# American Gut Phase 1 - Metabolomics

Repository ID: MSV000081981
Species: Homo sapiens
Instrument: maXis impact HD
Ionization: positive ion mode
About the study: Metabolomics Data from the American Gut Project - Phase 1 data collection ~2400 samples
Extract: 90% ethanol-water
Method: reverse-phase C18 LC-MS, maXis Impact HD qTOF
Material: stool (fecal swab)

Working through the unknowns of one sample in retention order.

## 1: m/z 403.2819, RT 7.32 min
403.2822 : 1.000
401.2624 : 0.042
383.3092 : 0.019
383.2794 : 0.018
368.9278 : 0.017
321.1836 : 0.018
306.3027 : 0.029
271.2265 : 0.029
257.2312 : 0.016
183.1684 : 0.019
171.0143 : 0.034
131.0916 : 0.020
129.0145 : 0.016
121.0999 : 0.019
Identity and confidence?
Tentative composition C23H40NaO4+. This ion alone may not settle the call.

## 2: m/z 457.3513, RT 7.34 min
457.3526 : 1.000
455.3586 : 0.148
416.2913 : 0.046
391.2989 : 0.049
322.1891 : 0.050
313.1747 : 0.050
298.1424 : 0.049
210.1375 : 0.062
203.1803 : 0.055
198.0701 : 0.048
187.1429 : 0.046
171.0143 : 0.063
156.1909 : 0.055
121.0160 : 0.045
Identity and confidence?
Tentative composition C26H49O6+. A better scan would help confirm this.

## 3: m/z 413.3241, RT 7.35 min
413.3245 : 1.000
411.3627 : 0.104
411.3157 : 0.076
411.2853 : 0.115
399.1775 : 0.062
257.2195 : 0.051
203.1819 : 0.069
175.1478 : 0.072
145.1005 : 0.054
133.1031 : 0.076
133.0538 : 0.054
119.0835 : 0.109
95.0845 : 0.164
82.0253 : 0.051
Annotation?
Tentative composition C24H45O5+. A better scan would help confirm this.

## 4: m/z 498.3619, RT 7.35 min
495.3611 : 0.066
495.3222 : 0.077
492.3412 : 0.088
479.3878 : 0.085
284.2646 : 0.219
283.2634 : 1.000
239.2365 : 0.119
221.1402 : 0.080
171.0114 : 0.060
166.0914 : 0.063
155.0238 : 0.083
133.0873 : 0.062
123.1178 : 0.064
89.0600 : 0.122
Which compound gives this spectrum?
Tentative composition C28H52NO4S+.
Peak assignments: 171.0114 = C7H7O3S+; 239.2365 = C16H31O+; 283.2634 = C18H35O2+

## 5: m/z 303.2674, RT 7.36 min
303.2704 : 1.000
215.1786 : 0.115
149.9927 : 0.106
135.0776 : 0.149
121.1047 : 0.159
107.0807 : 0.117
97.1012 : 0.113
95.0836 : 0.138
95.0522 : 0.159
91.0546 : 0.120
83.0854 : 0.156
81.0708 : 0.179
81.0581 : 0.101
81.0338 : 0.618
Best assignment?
By mass alone: 97.1012 C7H13+, 91.0546 C7H7+, 83.0854 C6H11+, 81.0338 C5H5O+. Commonly read as 91.0546 (benzyl or tropylium), though other structures fit. Tentative formulas, best first: C21H35O+ 0.26. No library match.

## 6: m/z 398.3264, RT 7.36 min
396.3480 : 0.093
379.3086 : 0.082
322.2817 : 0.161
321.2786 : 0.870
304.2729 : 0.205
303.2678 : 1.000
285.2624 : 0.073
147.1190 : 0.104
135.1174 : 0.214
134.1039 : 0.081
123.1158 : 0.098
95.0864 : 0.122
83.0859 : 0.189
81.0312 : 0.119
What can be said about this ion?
Tentative composition C23H44NO4+. A better scan would help confirm this.
Peak assignments: 83.0859 = C6H11+; 123.1158 = C9H15+; 135.1174 = C10H15+; 303.2678 = C21H35O+ (C2H9NO3 lost); 321.2786 = C21H37O2+ (C2H7NO2 lost)

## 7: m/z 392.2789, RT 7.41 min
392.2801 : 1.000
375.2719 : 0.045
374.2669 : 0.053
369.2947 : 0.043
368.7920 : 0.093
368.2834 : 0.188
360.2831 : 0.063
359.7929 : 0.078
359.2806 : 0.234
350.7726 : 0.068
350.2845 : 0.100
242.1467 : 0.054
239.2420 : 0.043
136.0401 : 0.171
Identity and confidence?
Ion formula C23H38NO4+; adduct and structure open. A better scan would help confirm this.

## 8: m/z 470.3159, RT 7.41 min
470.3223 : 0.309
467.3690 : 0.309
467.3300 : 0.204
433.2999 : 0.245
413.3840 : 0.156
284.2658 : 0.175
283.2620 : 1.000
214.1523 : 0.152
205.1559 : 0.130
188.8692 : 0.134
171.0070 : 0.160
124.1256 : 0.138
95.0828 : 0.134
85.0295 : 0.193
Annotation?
No confident formula. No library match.

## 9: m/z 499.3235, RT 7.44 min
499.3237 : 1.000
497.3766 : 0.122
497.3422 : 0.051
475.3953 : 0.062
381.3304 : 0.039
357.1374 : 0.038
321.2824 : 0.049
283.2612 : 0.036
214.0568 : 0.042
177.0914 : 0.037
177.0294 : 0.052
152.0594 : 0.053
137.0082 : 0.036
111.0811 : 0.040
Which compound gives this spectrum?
By mass alone: 111.0811 C7H11O+. No confident formula. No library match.

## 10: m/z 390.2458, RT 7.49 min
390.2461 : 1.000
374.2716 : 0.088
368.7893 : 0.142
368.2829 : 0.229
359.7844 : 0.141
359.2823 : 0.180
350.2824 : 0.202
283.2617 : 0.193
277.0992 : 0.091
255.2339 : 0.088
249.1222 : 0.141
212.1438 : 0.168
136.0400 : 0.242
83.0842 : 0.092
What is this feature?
Tentatively Dalcetrapib, CCC(CC)CC1(C(=O)Nc2ccccc2SC(=O)C(C)C)CCCCC1 (C23H35NO2S, [M+H]+).

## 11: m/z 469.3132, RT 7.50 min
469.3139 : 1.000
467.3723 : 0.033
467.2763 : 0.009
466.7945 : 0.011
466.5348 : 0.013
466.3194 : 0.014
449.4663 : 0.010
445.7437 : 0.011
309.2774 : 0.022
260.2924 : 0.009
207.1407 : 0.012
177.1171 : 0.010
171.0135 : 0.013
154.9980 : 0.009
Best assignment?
Tentative composition C24H46NaO7+. This ion alone may not settle the call.

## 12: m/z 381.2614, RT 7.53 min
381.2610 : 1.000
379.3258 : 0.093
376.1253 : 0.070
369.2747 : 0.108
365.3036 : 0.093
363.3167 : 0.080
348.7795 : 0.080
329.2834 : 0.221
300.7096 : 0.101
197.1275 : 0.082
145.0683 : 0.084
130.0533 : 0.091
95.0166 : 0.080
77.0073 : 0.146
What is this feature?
Tentative composition C20H38NaO5+. This ion alone may not settle the call.

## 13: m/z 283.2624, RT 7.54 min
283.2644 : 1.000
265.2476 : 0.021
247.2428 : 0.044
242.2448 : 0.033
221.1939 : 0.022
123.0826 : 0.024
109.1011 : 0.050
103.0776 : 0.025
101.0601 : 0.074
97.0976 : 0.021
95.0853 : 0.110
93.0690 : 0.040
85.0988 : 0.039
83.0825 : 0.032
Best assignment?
Ion formula C18H35O2+; adduct and structure open.

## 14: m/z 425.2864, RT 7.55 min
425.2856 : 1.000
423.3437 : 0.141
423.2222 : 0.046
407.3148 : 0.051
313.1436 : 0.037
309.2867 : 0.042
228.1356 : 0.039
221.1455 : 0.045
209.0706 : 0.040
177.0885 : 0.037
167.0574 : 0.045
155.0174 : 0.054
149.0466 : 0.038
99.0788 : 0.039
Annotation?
Tentative composition C22H42NaO6+. A better scan would help confirm this.

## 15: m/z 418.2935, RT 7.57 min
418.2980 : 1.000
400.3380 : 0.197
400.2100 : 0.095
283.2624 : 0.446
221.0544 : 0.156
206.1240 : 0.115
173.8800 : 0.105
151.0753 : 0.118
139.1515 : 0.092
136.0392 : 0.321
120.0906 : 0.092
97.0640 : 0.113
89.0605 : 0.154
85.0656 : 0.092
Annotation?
By mass alone: 89.0605 C4H9O2+, 85.0656 C5H9O+. Commonly read as 89.0605 (polyethylene glycol unit), though other structures fit. No confident formula. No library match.

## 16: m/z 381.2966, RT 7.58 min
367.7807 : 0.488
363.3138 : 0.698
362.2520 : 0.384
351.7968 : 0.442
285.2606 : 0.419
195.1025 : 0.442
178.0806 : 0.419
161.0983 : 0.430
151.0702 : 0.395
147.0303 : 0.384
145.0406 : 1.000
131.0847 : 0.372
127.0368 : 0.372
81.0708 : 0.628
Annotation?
Ion formula C21H42NaO4+; adduct and structure open. This ion alone may not settle the call.

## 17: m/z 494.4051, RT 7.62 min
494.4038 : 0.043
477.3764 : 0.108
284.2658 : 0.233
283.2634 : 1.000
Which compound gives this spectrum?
Ion formula C26H56NO7+; adduct and structure open. Some main peaks are unassigned, so the spectrum may be mixed.

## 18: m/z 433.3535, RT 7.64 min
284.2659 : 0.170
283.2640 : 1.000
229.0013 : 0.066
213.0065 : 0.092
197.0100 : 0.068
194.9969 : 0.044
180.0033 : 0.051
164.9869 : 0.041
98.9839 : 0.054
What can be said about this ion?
Tentatively 2-[2-[2-(2-hydroxyethoxy)ethoxy]ethoxy]ethyl hexadecanoate, CCCCCCCCCCCCCCCC(=O)OCCOCCOCCOCCO or a related isomer (C24H48O6, [M+H]+). A better scan would help confirm this.
Peak assignments: 283.2640 = C18H35O2+ (C6H14O4 lost)
Possible structures for C24H48O6 [M+H]+ (probability): 0.58 2-[2-[2-(2-hydroxyethoxy)ethoxy]ethoxy]ethyl hexadecanoate, CCCCCCCCCCCCCCCC(=O)OCCOCCOCCOCCO; 0.42 none of these

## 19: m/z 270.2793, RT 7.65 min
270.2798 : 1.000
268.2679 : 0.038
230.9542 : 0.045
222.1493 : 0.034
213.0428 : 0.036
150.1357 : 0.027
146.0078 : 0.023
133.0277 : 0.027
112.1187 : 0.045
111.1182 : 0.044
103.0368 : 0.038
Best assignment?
Ion formula C17H36NO+; adduct and structure open. A better scan would help confirm this.

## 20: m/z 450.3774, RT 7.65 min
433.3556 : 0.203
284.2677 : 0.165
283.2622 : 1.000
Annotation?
Ion formula C24H52NO6+; adduct and structure open. Some main peaks are unassigned, so the spectrum may be mixed.

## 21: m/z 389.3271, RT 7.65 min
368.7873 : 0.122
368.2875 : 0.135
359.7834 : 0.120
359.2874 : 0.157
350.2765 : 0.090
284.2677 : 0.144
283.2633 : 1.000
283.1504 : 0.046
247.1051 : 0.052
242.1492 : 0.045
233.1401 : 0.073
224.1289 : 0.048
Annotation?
Ion C22H45O5+, likely [M+H]+ of C22H44O5; structure open.
Peak assignments: 283.2633 = C18H35O2+ (C4H10O3 lost)
Possible structures for C22H44O5 [M+H]+ (probability): 0.38 2-[2-(2-hydroxyethoxy)ethoxy]ethyl hexadecanoate, CCCCCCCCCCCCCCCC(=O)OCCOCCOCCO; 0.05 2-(2-hydroxyethoxy)ethyl 12-hydroxyoctadecanoate, CCCCCCC(O)CCCCCCCCCCC(=O)OCCOCCO; 0.04 2-[[4-propyl-4-(trimethoxymethyl)dodecoxy]methyl]oxirane, CCCCCCCCC(CCC)(CCCOCC1CO1)C(OC)(OC)OC; 0.53 none of these

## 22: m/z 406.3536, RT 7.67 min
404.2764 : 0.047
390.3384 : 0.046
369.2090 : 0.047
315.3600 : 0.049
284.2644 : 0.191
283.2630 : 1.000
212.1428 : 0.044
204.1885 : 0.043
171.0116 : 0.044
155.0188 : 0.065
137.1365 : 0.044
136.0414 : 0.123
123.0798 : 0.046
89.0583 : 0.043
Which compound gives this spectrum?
Tentative composition C22H48NO5+. Some main peaks are unassigned, so the spectrum may be mixed.

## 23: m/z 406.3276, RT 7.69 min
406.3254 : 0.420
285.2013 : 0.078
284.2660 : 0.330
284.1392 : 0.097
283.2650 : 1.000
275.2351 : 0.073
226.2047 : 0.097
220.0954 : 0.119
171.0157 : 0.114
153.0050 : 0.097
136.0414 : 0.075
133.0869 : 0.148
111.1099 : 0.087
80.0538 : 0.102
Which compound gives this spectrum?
Tentative composition C23H45NNaO3+. This ion alone may not settle the call.

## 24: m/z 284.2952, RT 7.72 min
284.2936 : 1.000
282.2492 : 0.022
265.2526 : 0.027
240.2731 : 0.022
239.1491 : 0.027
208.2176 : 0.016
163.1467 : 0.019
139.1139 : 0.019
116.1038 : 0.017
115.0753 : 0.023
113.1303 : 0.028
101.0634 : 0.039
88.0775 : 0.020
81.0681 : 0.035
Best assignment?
Tentative composition C18H38NO+.

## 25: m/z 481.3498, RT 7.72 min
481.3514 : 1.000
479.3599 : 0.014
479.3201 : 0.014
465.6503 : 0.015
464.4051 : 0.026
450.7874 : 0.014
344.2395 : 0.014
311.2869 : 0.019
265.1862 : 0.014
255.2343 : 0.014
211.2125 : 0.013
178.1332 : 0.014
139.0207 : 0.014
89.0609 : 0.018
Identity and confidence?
Tentative composition C26H50NaO6+. This ion alone may not settle the call.

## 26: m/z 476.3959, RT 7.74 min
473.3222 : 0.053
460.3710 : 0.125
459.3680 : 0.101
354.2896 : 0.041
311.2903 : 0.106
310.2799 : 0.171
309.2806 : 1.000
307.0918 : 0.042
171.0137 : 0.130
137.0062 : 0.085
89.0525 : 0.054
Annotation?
Tentative composition C26H54NO6+. A better scan would help confirm this. Some main peaks are unassigned, so the spectrum may be mixed.

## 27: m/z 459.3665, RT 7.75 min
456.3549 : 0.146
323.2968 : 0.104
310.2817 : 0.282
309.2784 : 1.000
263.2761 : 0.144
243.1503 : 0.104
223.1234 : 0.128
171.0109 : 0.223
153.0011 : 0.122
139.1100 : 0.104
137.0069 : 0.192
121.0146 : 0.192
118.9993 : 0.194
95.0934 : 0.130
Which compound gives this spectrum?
Ion C26H51O6+, likely [M+H]+ of C26H50O6; structure open.

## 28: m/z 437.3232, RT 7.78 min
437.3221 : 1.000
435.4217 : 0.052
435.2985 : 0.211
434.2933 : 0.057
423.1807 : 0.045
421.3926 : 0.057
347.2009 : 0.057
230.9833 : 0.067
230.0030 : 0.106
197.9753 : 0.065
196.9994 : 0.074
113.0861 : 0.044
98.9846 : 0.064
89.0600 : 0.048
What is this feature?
Tentative composition C24H46NaO5+. This ion alone may not settle the call.

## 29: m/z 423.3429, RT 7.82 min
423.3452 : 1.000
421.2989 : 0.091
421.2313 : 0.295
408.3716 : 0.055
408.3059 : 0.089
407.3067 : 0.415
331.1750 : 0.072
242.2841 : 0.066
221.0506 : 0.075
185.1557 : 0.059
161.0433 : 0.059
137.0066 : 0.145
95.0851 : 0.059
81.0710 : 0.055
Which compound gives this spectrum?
Tentative composition C24H48NaO4+. This ion alone may not settle the call.
